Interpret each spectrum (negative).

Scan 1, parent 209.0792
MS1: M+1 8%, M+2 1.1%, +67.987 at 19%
209.0792	999	precursor
141.0912	276	C8H13O2- from *CCCCCCCC(=O)O
181.0840	122	C8H14NaO3-
188.9967	61
92.9947	53	C3H2NaO2-
142.9916	48
140.9950	42
180.9893	33
161.0014	29
183.0998	26
168.9904	19
195.0631	16	C8H12NaO4-
95.0491	14	C6H7O-
197.0794	11
Assignment: Likely Azelaic acid, O=C(O)CCCCCCCC(=O)O (C9H16O4, [M+Na-2H]-). Class: Fatty Acyls. Another ion of the same compound would help confirm this. Retention time: 5.8 min. Energy setting: 40.

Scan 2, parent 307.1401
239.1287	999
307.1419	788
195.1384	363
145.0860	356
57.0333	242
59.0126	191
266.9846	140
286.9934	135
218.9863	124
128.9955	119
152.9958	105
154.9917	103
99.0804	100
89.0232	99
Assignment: Losses from the precursor: C6H10O5 to 145.0860. Formula candidates: C14H19N4O4- (score 0.08, explains 55%). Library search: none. The spectrum may be mixed. Retention time: 5.8 min. Energy setting: 40.

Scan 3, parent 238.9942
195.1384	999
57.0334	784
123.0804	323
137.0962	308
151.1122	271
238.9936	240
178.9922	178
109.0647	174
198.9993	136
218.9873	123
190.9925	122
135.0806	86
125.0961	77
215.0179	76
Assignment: No confident formula. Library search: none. The spectrum may be mixed. Retention time: 5.8 min. Energy setting: 40.

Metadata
Sample origin: Triticum aestivum
Instrument: Thermo Q Exactive HF-X Orbitrap
Extract: 80% methanol
Method: negative polarity, C18
Strain: Zhoumai 22
Material: grain
Sample: chromatography: Reversed phase; Thermo Hypersil GOLD C18 (100 x 2.1mm, 1.9um); sample source: wheat grains
Project: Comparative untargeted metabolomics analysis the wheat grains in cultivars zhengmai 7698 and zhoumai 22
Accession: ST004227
